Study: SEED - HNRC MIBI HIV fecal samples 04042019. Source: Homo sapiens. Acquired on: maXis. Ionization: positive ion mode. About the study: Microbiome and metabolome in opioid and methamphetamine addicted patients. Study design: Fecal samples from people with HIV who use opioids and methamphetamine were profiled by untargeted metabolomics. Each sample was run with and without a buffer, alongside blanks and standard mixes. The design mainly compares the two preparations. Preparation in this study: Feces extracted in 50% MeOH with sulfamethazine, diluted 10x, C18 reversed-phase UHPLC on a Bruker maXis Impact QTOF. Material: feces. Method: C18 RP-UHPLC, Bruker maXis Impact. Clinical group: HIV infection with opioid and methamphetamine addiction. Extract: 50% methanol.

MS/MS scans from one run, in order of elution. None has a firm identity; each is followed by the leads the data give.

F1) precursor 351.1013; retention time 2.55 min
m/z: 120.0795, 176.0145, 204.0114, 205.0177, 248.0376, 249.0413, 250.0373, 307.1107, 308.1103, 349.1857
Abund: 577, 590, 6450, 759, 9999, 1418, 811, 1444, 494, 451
ion: -, -, C10H6NO2S+ (C6H13NO3 lost), -, C12H10NO3S+ (C4H9NO2 lost), -, -, C15H19N2O3S+ (CO2 lost), -, -
-> Ion formula probably C16H19N2O5S+. Confidence 0.56.

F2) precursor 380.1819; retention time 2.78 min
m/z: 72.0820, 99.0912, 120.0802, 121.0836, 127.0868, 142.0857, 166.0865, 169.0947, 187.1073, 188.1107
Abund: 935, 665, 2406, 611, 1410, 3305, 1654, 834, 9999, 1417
ion: -, C5H11N2+, C8H10N+, -, C6H11N2O+, C7H12NO2+, C9H12NO2+, -, C8H15N2O3+ (C10H11NO3 lost), -
-> [M+H]+ of C18H25N3O6; a weak lead is Asp-Val-Phe, CC(C)C(NC(=O)C(N)CC(=O)O)C(=O)NC(Cc1ccccc1)C(=O)O or something close to it. Likely class: Polypeptides. Confidence 0.64.
Structure candidates for C18H25N3O6 [M+H]+, most likely first: 64% Asp-Val-Phe, CC(C)C(NC(=O)C(N)CC(=O)O)C(=O)NC(Cc1ccccc1)C(=O)O | 36% none of these

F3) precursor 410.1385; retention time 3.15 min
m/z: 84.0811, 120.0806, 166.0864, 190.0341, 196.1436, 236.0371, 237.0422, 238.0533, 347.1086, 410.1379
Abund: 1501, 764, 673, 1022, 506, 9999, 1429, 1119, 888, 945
ion: C5H10N+, C8H10N+, C9H12NO2+, C6H8NO6+, C10H18N3O+, C11H10NO3S+ (C7H14N2O3 lost), -, C11H12NO3S+ (C7H12N2O3 lost), -, precursor
-> Ion formula probably C18H24N3O6S+. Confidence 0.68.

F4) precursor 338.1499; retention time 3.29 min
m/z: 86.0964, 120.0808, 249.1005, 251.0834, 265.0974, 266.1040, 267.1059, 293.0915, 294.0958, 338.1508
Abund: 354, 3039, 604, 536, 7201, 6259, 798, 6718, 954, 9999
ion: C5H12N+, C8H10N+, -, -, C16H13N2O2+ (piece *Cc1c(-c2ccc(C(=O)O)cc2)nc2ccc(C)cn12), C16H14N2O2+•, -, C17H13N2O3+ (C2H7N lost), -, precursor
-> Likely Zolpidem carboxylic acid, Cc1ccc2nc(-c3ccc(C(=O)O)cc3)c(CC(=O)N(C)C)n2c1 (C19H19N3O3, [M+H]+). Likely class: Azoles. Confidence 0.84.
Structure candidates for C19H19N3O3 [M+H]+, most likely first: 84% Zolpidem carboxylic acid, Cc1ccc2nc(-c3ccc(C(=O)O)cc3)c(CC(=O)N(C)C)n2c1 | 9% Cc1ccc(-c2nc3ccc(C(=O)O)cn3c2CC(=O)N(C)C)cc1 | 7% none of these

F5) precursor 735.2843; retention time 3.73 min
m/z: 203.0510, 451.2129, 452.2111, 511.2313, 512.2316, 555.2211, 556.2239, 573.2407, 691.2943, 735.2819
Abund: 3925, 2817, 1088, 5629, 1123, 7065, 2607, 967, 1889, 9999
ion: -, -, -, -, -, C28H36NaO10+ (C6H12O6 lost), -, C23H41O16+ (C11H7Na lost), C33H48NaO14+ (CO2 lost), precursor
-> [M+Na]+ of C34H48O16; a weak lead is Nomilinic acid glycoside, CC(=O)OC(CC(=O)O)C1(C)C(C(C)(C)O)CC(=O)C2(C)C1CCC(C)(C(OC1OC(CO)C(O)C(O)C1O)c1ccoc1)C21OC1C(=O)O or something close to it. Confidence 0.51.
Structure candidates for C34H48O16 [M+Na]+, most likely first: 15% Nomilinic acid glycoside, CC(=O)OC(CC(=O)O)C1(C)C(C(C)(C)O)CC(=O)C2(C)C1CCC(C)(C(OC1OC(CO)C(O)C(O)C1O)c1ccoc1)C21OC1C(=O)O | 85% none of these

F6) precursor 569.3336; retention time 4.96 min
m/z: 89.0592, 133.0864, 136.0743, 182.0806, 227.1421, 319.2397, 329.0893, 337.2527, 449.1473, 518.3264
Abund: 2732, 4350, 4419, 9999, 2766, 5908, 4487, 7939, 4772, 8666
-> Fragments with one fitting formula: 133.0864 C6H13O3+, 89.0592 C4H9O2+. Possible markers: 133.0864 (polyethylene glycol unit), 89.0592 (polyethylene glycol unit). Formula: undetermined. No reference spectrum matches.

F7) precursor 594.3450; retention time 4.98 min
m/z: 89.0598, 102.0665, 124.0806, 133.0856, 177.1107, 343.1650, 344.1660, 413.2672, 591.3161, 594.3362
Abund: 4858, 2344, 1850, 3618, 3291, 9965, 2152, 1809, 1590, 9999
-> Fragments with one fitting formula: 133.0856 C6H13O3+, 89.0598 C4H9O2+. Possible markers: 133.0856 (polyethylene glycol unit), 89.0598 (polyethylene glycol unit). Formula: undetermined. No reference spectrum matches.

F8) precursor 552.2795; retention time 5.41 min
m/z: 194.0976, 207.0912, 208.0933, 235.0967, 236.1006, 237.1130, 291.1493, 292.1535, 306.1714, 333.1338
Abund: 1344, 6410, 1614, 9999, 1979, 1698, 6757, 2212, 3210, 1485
ion: -, C14H11N2+, -, -, -, C14H13N4+, C19H19N2O+, -, C18H20N5+, -
-> Ion formula probably C29H38N5O6+. Confidence 0.59.

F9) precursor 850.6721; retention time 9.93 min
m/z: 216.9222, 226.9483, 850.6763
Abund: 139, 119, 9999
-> The ion is C48H93NNaO9+. Another ion of the same compound would help confirm this.
